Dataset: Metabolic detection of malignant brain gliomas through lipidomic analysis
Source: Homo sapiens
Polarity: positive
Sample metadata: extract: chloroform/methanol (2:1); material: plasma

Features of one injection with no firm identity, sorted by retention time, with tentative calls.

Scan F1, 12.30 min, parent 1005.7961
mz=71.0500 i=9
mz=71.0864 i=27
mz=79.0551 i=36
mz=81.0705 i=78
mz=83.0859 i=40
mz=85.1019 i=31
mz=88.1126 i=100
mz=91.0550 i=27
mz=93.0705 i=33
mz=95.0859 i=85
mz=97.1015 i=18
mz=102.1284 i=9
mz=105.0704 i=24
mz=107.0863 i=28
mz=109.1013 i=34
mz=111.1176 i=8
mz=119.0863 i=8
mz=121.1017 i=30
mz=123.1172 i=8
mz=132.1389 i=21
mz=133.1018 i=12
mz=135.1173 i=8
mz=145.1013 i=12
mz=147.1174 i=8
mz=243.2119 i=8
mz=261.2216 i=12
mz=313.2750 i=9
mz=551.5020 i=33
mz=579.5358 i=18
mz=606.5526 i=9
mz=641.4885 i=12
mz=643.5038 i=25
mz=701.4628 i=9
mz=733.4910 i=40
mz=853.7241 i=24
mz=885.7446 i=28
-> Fragments with one fitting formula: 147.1174 C11H15+, 145.1013 C11H13+, 135.1173 C10H15+, 133.1018 C10H13+, 132.1389 C7H18NO+, 123.1172 C9H15+, 121.1017 C9H13+, 119.0863 C9H11+, 111.1176 C8H15+, 109.1013 C8H13+, 107.0863 C8H11+, 105.0704 C8H9+, 102.1284 C6H16N+, 97.1015 C7H13+, 95.0859 C7H11+, 93.0705 C7H9+, 91.0550 C7H7+, 88.1126 C5H14N+, 85.1019 C6H13+, 83.0859 C6H11+, 81.0705 C6H9+, 79.0551 C6H7+, 71.0864 C5H11+, 71.0500 C4H7O+. No formula scored well. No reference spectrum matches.

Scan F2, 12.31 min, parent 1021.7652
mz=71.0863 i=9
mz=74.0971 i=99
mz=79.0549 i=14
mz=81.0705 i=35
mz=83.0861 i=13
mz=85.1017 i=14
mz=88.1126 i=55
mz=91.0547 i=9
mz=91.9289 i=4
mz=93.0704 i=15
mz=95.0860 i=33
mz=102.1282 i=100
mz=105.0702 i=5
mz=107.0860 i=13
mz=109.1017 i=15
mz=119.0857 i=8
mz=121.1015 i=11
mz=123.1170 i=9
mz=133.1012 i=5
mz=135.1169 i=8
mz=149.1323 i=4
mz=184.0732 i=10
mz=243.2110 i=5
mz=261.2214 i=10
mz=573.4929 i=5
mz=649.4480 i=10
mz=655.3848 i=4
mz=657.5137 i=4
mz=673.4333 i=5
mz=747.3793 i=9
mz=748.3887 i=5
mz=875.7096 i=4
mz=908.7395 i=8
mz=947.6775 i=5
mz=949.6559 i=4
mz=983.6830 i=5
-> Fragments with one fitting formula: 135.1169 C10H15+, 123.1170 C9H15+, 121.1015 C9H13+, 119.0857 C9H11+, 109.1017 C8H13+, 107.0860 C8H11+, 105.0702 C8H9+, 102.1282 C6H16N+, 95.0860 C7H11+, 93.0704 C7H9+, 91.0547 C7H7+, 88.1126 C5H14N+, 85.1017 C6H13+, 83.0861 C6H11+, 81.0705 C6H9+, 79.0549 C6H7+, 74.0971 C4H12N+, 71.0863 C5H11+. No formula scored well. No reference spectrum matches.

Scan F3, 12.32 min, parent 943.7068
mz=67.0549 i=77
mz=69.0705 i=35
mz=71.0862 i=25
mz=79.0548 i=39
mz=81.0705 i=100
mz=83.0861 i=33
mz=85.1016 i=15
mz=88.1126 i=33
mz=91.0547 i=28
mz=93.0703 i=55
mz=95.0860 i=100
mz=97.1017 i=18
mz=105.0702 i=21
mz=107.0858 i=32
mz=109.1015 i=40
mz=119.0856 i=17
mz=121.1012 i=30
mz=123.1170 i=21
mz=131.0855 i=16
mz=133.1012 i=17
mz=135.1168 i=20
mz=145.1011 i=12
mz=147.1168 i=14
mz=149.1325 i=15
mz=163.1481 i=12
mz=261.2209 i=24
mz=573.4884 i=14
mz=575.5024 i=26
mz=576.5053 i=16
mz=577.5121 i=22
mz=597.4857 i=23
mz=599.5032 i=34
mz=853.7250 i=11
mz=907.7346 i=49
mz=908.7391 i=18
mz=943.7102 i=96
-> Tentative composition C59H100KO6+.
Fragment ions: m/z 67.0549 C5H7+; m/z 69.0705 C5H9+; m/z 71.0862 C5H11+; m/z 79.0548 C6H7+; m/z 81.0705 C6H9+; m/z 83.0861 C6H11+; m/z 85.1016 C6H13+; m/z 91.0547 C7H7+; m/z 93.0703 C7H9+; m/z 95.0860 C7H11+; m/z 97.1017 C7H13+; m/z 105.0702 C8H9+; m/z 107.0858 C8H11+; m/z 109.1015 C8H13+; m/z 119.0856 C9H11+; m/z 121.1012 C9H13+; m/z 123.1170 C9H15+; m/z 131.0855 C10H11+; m/z 133.1012 C10H13+; m/z 135.1168 C10H15+; m/z 145.1011 C11H13+; m/z 147.1168 C11H15+; m/z 149.1325 C11H17+; m/z 163.1481 C12H19+; m/z 261.2209 C18H29O+; m/z 573.4884 C37H65O4+; m/z 575.5024 C37H67O4+; m/z 576.5053 C39H69K+•; m/z 577.5121 C39H70K+; m/z 599.5032 C39H67O4+; m/z 943.7102 precursor

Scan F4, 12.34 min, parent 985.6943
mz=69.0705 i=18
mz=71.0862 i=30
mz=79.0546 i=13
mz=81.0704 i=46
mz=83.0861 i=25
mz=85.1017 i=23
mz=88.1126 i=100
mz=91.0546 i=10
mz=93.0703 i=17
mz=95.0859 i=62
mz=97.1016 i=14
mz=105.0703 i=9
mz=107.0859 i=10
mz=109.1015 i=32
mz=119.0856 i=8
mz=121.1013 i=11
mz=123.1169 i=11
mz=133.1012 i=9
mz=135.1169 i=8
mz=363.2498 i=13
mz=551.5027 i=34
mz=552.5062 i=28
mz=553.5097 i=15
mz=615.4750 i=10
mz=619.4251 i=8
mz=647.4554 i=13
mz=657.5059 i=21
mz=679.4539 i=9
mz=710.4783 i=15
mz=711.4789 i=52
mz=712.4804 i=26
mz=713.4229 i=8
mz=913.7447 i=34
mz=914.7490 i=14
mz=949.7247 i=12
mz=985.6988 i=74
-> Losses from the precursor: HCl to 949.7247. Fragments with one fitting formula: 135.1169 C10H15+, 133.1012 C10H13+, 123.1169 C9H15+, 121.1013 C9H13+, 119.0856 C9H11+, 109.1015 C8H13+, 107.0859 C8H11+, 105.0703 C8H9+, 97.1016 C7H13+, 95.0859 C7H11+, 93.0703 C7H9+, 91.0546 C7H7+, 88.1126 C5H14N+, 85.1017 C6H13+, 83.0861 C6H11+, 81.0704 C6H9+, 79.0546 C6H7+, 71.0862 C5H11+, 69.0705 C5H9+. No formula scored well. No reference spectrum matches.

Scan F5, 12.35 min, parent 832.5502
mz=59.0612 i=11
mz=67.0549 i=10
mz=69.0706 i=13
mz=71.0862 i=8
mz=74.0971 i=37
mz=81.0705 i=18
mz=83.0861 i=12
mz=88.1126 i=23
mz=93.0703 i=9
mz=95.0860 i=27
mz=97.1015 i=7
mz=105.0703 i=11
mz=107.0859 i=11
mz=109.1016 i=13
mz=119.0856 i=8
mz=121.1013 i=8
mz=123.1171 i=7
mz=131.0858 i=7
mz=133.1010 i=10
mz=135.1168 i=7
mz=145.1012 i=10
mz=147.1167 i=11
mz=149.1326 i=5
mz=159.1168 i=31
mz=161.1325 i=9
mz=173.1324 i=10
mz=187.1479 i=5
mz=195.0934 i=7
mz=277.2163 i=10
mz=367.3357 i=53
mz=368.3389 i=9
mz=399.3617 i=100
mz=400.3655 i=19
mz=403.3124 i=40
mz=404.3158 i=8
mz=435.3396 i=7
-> Fragments with one fitting formula: 161.1325 C12H17+, 159.1168 C12H15+, 149.1326 C11H17+, 147.1167 C11H15+, 145.1012 C11H13+, 135.1168 C10H15+, 133.1010 C10H13+, 131.0858 C10H11+, 123.1171 C9H15+, 121.1013 C9H13+, 119.0856 C9H11+, 109.1016 C8H13+, 107.0859 C8H11+, 105.0703 C8H9+, 97.1015 C7H13+, 95.0860 C7H11+, 93.0703 C7H9+, 88.1126 C5H14N+, 83.0861 C6H11+, 81.0705 C6H9+, 74.0971 C4H12N+, 71.0862 C5H11+, 69.0706 C5H9+, 67.0549 C5H7+, 59.0612 C2H7N2+. No formula scored well. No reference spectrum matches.

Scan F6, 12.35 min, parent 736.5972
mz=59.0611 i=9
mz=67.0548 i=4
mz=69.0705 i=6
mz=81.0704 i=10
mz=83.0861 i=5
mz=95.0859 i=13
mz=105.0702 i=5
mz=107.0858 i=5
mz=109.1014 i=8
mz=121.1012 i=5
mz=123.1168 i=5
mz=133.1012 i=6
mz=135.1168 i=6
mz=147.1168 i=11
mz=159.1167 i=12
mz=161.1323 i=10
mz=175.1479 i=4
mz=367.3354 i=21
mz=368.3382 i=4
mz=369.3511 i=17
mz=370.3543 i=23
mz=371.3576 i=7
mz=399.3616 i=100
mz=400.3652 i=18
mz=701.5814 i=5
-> Fragments with one fitting formula: 147.1168 C11H15+, 135.1168 C10H15+, 133.1012 C10H13+, 121.1012 C9H13+, 109.1014 C8H13+, 107.0858 C8H11+, 105.0702 C8H9+, 95.0859 C7H11+, 83.0861 C6H11+, 81.0704 C6H9+, 69.0705 C5H9+, 59.0611 C2H7N2+. Ranked ion formulas (unconfirmed): C46H78N3O4+ (score 0.14, explains 100%). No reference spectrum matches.

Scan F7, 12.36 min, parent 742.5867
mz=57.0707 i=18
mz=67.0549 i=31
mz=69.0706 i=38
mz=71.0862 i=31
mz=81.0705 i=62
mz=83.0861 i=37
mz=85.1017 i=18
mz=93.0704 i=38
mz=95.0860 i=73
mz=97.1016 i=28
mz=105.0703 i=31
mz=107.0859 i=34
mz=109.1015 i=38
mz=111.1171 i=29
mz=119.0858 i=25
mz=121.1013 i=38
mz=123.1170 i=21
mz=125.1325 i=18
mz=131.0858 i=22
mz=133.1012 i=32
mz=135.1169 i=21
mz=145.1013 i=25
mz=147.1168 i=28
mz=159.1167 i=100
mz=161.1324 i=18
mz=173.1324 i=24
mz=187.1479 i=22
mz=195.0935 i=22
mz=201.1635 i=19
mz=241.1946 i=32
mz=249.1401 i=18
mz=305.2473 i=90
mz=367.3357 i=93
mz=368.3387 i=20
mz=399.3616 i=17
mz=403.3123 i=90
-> Fragments with one fitting formula: 159.1167 C12H15+, 147.1168 C11H15+, 145.1013 C11H13+, 135.1169 C10H15+, 133.1012 C10H13+, 131.0858 C10H11+, 125.1325 C9H17+, 123.1170 C9H15+, 121.1013 C9H13+, 119.0858 C9H11+, 111.1171 C8H15+, 109.1015 C8H13+, 107.0859 C8H11+, 105.0703 C8H9+, 97.1016 C7H13+, 95.0860 C7H11+, 93.0704 C7H9+, 85.1017 C6H13+, 83.0861 C6H11+, 81.0705 C6H9+, 71.0862 C5H11+, 69.0706 C5H9+, 67.0549 C5H7+, 57.0707 C4H9+. Ranked ion formulas (unconfirmed): C42H80NO9+ (score 0.18, explains 100%). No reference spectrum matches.

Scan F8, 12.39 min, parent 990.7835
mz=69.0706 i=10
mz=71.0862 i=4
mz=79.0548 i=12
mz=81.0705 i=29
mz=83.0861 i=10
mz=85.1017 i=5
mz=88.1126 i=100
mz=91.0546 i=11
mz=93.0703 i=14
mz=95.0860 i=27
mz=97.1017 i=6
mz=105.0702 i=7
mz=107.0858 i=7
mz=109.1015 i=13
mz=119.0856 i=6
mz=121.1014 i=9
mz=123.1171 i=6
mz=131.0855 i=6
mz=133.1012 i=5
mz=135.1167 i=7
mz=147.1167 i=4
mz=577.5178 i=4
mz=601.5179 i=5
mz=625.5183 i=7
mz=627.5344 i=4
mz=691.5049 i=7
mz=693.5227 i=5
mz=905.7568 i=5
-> Fragments with one fitting formula: 135.1167 C10H15+, 133.1012 C10H13+, 131.0855 C10H11+, 123.1171 C9H15+, 121.1014 C9H13+, 119.0856 C9H11+, 109.1015 C8H13+, 107.0858 C8H11+, 105.0702 C8H9+, 97.1017 C7H13+, 95.0860 C7H11+, 93.0703 C7H9+, 91.0546 C7H7+, 88.1126 C5H14N+, 83.0861 C6H11+, 81.0705 C6H9+, 79.0548 C6H7+, 69.0706 C5H9+. No formula scored well. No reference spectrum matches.

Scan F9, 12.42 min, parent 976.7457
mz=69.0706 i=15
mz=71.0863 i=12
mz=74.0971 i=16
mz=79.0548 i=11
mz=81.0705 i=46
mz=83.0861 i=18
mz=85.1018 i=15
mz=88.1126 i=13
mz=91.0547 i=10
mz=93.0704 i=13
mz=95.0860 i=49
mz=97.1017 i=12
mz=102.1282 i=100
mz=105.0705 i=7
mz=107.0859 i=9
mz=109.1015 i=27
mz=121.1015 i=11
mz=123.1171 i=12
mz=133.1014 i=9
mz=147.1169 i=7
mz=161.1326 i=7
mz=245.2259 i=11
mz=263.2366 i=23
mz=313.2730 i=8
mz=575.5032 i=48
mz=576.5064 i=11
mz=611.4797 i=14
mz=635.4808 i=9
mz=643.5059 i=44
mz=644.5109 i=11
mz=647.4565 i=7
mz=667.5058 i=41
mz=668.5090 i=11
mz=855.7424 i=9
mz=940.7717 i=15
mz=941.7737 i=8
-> Losses from the precursor: HCl to 940.7717. Fragments with one fitting formula: 161.1326 C12H17+, 147.1169 C11H15+, 133.1014 C10H13+, 123.1171 C9H15+, 121.1015 C9H13+, 109.1015 C8H13+, 107.0859 C8H11+, 105.0705 C8H9+, 102.1282 C6H16N+, 97.1017 C7H13+, 95.0860 C7H11+, 93.0704 C7H9+, 91.0547 C7H7+, 88.1126 C5H14N+, 85.1018 C6H13+, 83.0861 C6H11+, 81.0705 C6H9+, 79.0548 C6H7+, 74.0971 C4H12N+, 71.0863 C5H11+, 69.0706 C5H9+. No formula scored well. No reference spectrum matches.

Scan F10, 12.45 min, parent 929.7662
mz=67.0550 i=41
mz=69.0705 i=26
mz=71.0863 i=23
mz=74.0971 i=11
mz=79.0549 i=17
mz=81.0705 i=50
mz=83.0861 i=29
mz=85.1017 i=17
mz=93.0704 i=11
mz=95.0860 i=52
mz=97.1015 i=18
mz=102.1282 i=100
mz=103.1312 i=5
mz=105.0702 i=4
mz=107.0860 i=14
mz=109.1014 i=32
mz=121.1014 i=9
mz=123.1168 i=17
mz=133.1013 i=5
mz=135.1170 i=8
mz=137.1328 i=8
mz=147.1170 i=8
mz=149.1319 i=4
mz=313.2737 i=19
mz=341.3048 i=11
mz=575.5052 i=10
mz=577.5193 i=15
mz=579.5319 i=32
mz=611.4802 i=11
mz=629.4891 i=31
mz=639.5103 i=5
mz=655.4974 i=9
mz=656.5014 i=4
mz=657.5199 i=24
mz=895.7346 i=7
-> Fragments with one fitting formula: 147.1170 C11H15+, 137.1328 C10H17+, 135.1170 C10H15+, 123.1168 C9H15+, 121.1014 C9H13+, 109.1014 C8H13+, 107.0860 C8H11+, 102.1282 C6H16N+, 97.1015 C7H13+, 95.0860 C7H11+, 93.0704 C7H9+, 85.1017 C6H13+, 83.0861 C6H11+, 81.0705 C6H9+, 79.0549 C6H7+, 74.0971 C4H12N+, 71.0863 C5H11+, 69.0705 C5H9+, 67.0550 C5H7+. No formula scored well. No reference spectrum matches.

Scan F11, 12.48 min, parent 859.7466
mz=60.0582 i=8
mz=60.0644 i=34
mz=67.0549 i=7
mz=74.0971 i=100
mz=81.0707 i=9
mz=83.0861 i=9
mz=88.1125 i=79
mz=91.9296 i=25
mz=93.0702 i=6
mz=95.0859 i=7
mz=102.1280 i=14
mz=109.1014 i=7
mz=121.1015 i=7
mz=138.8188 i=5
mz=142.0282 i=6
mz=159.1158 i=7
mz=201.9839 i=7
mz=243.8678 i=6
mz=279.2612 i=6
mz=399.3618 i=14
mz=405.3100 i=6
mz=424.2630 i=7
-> Tentative composition C53H99N2O6+. Another ion of the same compound would help confirm this. (p = 0.73).
Fragment ions: m/z 67.0549 C5H7+; m/z 74.0971 C4H12N+; m/z 81.0707 C6H9+; m/z 83.0861 C6H11+; m/z 88.1125 C5H14N+; m/z 93.0702 C7H9+; m/z 95.0859 C7H11+; m/z 102.1280 C6H16N+; m/z 109.1014 C8H13+; m/z 121.1015 C9H13+

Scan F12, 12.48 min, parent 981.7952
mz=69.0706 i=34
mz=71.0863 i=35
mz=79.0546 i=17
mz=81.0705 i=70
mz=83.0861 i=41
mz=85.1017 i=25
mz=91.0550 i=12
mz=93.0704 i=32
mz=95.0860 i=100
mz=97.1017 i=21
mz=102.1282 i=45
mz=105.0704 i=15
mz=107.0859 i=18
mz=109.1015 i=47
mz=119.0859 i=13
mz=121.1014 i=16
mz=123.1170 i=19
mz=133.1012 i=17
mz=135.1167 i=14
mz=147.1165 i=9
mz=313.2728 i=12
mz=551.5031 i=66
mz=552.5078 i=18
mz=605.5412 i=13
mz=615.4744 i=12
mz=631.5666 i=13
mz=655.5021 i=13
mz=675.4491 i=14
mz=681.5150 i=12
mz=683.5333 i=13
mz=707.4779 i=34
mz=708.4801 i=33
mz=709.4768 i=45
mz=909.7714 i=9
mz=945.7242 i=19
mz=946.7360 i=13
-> Fragments with one fitting formula: 135.1167 C10H15+, 133.1012 C10H13+, 123.1170 C9H15+, 121.1014 C9H13+, 119.0859 C9H11+, 109.1015 C8H13+, 107.0859 C8H11+, 105.0704 C8H9+, 102.1282 C6H16N+, 97.1017 C7H13+, 95.0860 C7H11+, 93.0704 C7H9+, 91.0550 C7H7+, 85.1017 C6H13+, 83.0861 C6H11+, 81.0705 C6H9+, 79.0546 C6H7+, 71.0863 C5H11+, 69.0706 C5H9+. No formula scored well. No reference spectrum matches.

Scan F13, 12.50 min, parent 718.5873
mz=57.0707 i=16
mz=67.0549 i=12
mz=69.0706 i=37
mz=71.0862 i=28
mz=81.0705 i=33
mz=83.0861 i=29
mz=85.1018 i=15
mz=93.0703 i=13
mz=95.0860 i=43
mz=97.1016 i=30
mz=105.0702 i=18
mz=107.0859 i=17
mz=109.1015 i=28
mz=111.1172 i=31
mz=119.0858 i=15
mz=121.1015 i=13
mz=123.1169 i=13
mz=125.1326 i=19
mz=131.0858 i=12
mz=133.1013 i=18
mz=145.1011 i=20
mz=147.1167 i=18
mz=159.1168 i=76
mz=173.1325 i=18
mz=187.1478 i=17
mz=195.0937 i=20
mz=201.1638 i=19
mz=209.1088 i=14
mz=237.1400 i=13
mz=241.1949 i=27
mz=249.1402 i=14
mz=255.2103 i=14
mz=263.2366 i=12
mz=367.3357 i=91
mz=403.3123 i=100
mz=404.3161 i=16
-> Fragments with one fitting formula: 159.1168 C12H15+, 147.1167 C11H15+, 145.1011 C11H13+, 133.1013 C10H13+, 131.0858 C10H11+, 125.1326 C9H17+, 123.1169 C9H15+, 121.1015 C9H13+, 119.0858 C9H11+, 111.1172 C8H15+, 109.1015 C8H13+, 107.0859 C8H11+, 105.0702 C8H9+, 97.1016 C7H13+, 95.0860 C7H11+, 93.0703 C7H9+, 85.1018 C6H13+, 83.0861 C6H11+, 81.0705 C6H9+, 71.0862 C5H11+, 69.0706 C5H9+, 67.0549 C5H7+, 57.0707 C4H9+. Ranked ion formulas (unconfirmed): C44H81NO4P+ (score 0.15, explains 100%). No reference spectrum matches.

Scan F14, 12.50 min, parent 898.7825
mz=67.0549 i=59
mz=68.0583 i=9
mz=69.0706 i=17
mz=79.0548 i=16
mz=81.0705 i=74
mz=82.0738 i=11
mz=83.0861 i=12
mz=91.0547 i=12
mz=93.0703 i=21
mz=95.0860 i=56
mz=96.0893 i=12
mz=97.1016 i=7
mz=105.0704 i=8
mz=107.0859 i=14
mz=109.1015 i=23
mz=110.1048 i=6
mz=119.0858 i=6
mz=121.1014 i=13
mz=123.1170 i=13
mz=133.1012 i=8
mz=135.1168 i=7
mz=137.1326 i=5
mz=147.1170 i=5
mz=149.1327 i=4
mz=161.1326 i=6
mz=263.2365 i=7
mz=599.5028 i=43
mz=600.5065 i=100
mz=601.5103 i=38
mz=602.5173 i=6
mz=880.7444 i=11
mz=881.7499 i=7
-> Tentative composition C55H105NNaO6+. Another ion of the same compound would help confirm this. (p = 0.77).
Fragment ions: m/z 67.0549 C5H7+; m/z 69.0706 C5H9+; m/z 79.0548 C6H7+; m/z 81.0705 C6H9+; m/z 83.0861 C6H11+; m/z 91.0547 C7H7+; m/z 93.0703 C7H9+; m/z 95.0860 C7H11+; m/z 97.1016 C7H13+; m/z 105.0704 C8H9+; m/z 107.0859 C8H11+; m/z 109.1015 C8H13+; m/z 119.0858 C9H11+; m/z 121.1014 C9H13+; m/z 123.1170 C9H15+; m/z 133.1012 C10H13+; m/z 135.1168 C10H15+; m/z 137.1326 C10H17+; m/z 147.1170 C11H15+; m/z 149.1327 C11H17+; m/z 161.1326 C12H17+; m/z 599.5028 C37H68NaO4+

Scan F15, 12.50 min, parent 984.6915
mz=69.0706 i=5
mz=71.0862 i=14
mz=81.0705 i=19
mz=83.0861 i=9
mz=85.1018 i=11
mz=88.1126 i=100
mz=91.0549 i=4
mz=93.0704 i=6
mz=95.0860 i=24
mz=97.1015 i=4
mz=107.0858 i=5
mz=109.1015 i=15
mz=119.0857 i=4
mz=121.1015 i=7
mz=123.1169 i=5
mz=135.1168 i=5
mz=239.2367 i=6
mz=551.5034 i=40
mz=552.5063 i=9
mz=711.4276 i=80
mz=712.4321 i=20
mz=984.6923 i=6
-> Fragments with one fitting formula: 123.1169 C9H15+, 121.1015 C9H13+, 109.1015 C8H13+, 95.0860 C7H11+, 93.0704 C7H9+, 88.1126 C5H14N+, 85.1018 C6H13+, 83.0861 C6H11+, 81.0705 C6H9+, 71.0862 C5H11+, 69.0706 C5H9+. No formula scored well. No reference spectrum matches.

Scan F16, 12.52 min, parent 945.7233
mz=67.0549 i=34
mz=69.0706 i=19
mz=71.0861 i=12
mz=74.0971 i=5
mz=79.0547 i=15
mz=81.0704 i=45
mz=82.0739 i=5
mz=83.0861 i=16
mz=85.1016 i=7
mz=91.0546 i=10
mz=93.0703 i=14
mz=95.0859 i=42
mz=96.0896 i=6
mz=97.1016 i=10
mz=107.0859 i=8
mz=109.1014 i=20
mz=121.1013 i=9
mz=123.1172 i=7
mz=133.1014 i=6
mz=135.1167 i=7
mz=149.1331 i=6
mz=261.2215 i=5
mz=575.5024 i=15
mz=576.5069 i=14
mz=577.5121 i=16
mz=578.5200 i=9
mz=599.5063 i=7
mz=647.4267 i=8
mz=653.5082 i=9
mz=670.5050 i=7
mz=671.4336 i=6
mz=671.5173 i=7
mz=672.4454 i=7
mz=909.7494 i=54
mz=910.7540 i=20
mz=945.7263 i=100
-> Tentative composition C59H102KO6+. Another ion of the same compound would help confirm this. (p = 0.65).
Fragment ions: m/z 67.0549 C5H7+; m/z 69.0706 C5H9+; m/z 71.0861 C5H11+; m/z 79.0547 C6H7+; m/z 81.0704 C6H9+; m/z 83.0861 C6H11+; m/z 85.1016 C6H13+; m/z 91.0546 C7H7+; m/z 93.0703 C7H9+; m/z 95.0859 C7H11+; m/z 97.1016 C7H13+; m/z 107.0859 C8H11+; m/z 109.1014 C8H13+; m/z 121.1013 C9H13+; m/z 123.1172 C9H15+; m/z 133.1014 C10H13+; m/z 135.1167 C10H15+; m/z 149.1331 C11H17+; m/z 261.2215 C18H29O+; m/z 575.5024 C37H67O4+; m/z 576.5069 C39H69K+•; m/z 577.5121 C39H70K+; m/z 578.5200 C39H71K+•; m/z 599.5063 C39H67O4+; m/z 653.5082 C44H70KO+; m/z 671.5173 C44H72KO2+; m/z 945.7263 precursor
